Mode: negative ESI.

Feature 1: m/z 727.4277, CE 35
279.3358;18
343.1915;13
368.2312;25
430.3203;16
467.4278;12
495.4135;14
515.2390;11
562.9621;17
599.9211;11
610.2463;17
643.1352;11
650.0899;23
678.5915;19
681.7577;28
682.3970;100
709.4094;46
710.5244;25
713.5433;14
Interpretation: Ion formula probably C38H63O13-. Another ion of the same compound would help confirm this. Some main peaks are unassigned, so the spectrum may be mixed. RT 5967 s.

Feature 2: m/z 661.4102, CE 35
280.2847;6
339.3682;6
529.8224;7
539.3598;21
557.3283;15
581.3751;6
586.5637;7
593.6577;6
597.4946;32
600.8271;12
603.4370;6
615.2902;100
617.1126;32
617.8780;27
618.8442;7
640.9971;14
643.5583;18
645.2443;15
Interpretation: Ion formula probably C41H57O7-. A better scan would help confirm this. Some main peaks are unassigned, so the spectrum may be mixed. RT 5942 s.

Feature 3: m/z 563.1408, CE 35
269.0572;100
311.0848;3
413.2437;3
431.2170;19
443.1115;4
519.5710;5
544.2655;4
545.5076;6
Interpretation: Composition C26H27O14-; not identified further. A better scan would help confirm this. Some main peaks are unassigned, so the spectrum may be mixed. The spectrum may be mixed. RT 5975 s.

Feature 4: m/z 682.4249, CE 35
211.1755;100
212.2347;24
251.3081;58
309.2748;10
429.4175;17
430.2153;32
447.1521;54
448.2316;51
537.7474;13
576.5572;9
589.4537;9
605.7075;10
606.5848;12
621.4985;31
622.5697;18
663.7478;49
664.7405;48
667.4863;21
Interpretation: Ion formula probably C37H61O11-. The selected precursor is its M+1 isotope peak. RT 5950 s.

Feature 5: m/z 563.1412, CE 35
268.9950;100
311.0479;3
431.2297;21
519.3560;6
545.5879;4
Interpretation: Composition C26H27O14-; not identified further. A better scan would help confirm this. Confidence 0.93. RT 5936 s.

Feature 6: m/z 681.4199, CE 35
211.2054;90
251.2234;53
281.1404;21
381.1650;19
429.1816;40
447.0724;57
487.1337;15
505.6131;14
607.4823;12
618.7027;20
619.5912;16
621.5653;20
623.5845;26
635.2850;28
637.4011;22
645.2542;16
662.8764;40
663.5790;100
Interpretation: Ion formula probably C37H61O11-. A better scan would help confirm this. Some main peaks are unassigned, so the spectrum may be mixed. The spectrum may be mixed. RT 5940 s.

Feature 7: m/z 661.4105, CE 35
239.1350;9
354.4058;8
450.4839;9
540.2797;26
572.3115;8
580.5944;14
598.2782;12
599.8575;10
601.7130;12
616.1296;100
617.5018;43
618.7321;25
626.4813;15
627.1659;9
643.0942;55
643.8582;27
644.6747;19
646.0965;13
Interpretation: Ion formula probably C41H57O7-. A better scan would help confirm this. Some main peaks are unassigned, so the spectrum may be mixed. RT 5951 s.

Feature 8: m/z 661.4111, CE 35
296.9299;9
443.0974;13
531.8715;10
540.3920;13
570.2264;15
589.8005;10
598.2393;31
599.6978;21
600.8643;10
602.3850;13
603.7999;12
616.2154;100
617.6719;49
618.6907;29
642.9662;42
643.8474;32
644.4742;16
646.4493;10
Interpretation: Ion formula probably C41H57O7-. A better scan would help confirm this. Some main peaks are unassigned, so the spectrum may be mixed. RT 5947 s.

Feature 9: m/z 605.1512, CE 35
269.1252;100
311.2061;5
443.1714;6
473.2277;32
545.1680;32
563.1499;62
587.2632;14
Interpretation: Ion formula probably C28H29O15-. A better scan would help confirm this. RT 5944 s.

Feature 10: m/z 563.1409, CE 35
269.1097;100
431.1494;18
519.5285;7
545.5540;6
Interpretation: Composition C26H27O14-; not identified further. A better scan would help confirm this. Some main peaks are unassigned, so the spectrum may be mixed. RT 5933 s.

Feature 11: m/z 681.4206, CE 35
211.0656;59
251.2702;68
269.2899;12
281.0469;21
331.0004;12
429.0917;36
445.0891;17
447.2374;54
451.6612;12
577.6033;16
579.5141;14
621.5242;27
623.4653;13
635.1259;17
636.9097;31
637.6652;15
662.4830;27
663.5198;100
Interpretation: Ion formula probably C37H61O11-. A better scan would help confirm this. Some main peaks are unassigned, so the spectrum may be mixed. The spectrum may be mixed. RT 5937 s.

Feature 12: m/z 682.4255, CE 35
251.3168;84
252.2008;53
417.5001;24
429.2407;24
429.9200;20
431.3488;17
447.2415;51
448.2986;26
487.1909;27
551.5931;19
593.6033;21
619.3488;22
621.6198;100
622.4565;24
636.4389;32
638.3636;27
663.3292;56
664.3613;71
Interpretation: Ion formula probably C37H61O11-. The selected precursor is its M+1 isotope peak. RT 5948 s.

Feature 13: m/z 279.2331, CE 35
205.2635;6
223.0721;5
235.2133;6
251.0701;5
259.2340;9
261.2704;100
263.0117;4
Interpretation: Ion formula probably C18H31O2-. Some main peaks are unassigned, so the spectrum may be mixed. RT 5968 s.

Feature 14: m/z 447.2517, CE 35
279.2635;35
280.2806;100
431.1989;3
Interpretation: Composition C22H40O7P-; not identified further. A better scan would help confirm this. Some main peaks are unassigned, so the spectrum may be mixed. RT 5944 s.

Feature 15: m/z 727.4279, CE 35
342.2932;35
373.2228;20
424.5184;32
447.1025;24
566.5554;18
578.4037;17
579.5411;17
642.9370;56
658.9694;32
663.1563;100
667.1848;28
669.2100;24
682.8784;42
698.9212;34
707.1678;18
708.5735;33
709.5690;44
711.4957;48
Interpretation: Ion formula probably C38H63O13-. Another ion of the same compound would help confirm this. Some main peaks are unassigned, so the spectrum may be mixed. RT 5950 s.

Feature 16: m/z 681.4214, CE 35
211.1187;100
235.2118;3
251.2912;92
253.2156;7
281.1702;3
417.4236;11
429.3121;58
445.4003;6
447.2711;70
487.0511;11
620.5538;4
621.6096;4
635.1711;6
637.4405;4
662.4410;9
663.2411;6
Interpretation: Ion formula probably C37H61O11-. A better scan would help confirm this. Some main peaks are unassigned, so the spectrum may be mixed. RT 5976 s.

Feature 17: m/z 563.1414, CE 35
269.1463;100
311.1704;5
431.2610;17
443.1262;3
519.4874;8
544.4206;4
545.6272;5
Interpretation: Ion formula probably C26H27O14-. A better scan would help confirm this. Some main peaks are unassigned, so the spectrum may be mixed. RT 5972 s.

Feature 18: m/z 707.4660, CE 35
211.1296;6
277.2075;82
279.2452;100
297.3626;5
445.3251;17
447.3011;15 C25H45NaO3P-
629.8981;6
645.6512;9
647.5938;11
653.3318;5
661.0964;6
663.0058;16
663.7023;5
673.6274;4
687.0895;6
688.5577;10
689.6472;29
690.3590;5
Interpretation: [M+Na-2H]- of C38H71O8P; a weak lead is CCCCCC=CCC=CCCCCCCCC(=O)OC(COC(=O)CCCCCCCCCCCCCCC)COP(=O)(O)OC or something close to it. Another ion of the same compound would help confirm this. Confidence 0.51. RT 5930 s.

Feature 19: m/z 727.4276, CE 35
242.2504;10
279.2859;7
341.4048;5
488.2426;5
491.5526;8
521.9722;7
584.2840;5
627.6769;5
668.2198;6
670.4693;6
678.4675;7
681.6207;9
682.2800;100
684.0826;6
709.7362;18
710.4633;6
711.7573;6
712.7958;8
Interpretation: Ion formula probably C38H63O13-. Another ion of the same compound would help confirm this. Some main peaks are unassigned, so the spectrum may be mixed. RT 5969 s.

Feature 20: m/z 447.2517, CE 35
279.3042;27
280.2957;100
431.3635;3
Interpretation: Composition C22H40O7P-; not identified further. A better scan would help confirm this. RT 5946 s.

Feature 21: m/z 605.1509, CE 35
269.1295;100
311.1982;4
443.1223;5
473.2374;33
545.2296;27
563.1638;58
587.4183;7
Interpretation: Ion formula probably C28H29O15-. A better scan would help confirm this. Some main peaks are unassigned, so the spectrum may be mixed. RT 5938 s.

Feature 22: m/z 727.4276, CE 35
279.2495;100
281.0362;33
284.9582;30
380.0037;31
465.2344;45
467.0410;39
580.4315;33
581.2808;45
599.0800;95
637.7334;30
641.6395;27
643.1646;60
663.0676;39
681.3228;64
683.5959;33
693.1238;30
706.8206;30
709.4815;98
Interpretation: Ion formula probably C38H63O13-. Another ion of the same compound would help confirm this. Some main peaks are unassigned, so the spectrum may be mixed. RT 5953 s.

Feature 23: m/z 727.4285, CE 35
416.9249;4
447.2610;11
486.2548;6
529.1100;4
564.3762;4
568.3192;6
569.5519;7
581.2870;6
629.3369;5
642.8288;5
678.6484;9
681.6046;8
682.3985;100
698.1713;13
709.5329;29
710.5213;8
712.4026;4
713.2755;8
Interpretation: Ion formula probably C38H63O13-. Another ion of the same compound would help confirm this. RT 5971 s.

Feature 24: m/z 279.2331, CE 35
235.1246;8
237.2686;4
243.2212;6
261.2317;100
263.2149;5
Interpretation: Ion formula probably C18H31O2-. Some main peaks are unassigned, so the spectrum may be mixed. RT 5964 s.

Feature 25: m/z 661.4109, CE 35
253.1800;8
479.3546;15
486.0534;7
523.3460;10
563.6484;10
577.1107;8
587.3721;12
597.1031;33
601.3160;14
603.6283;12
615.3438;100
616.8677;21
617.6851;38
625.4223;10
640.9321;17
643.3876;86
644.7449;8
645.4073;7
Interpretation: Ion formula probably C41H57O7-. A better scan would help confirm this. Some main peaks are unassigned, so the spectrum may be mixed. RT 5939 s.

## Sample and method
Listed for the study as a whole: Petroselinum crispum, blank sample
Acquired on: LTQ-FT (Thermo Fisher Scientific)
Sample: tissue: shoot; organism: Petroselinum crispum; treatment: greenhouse grown
Study: LC-MS analysis of parsley
Repository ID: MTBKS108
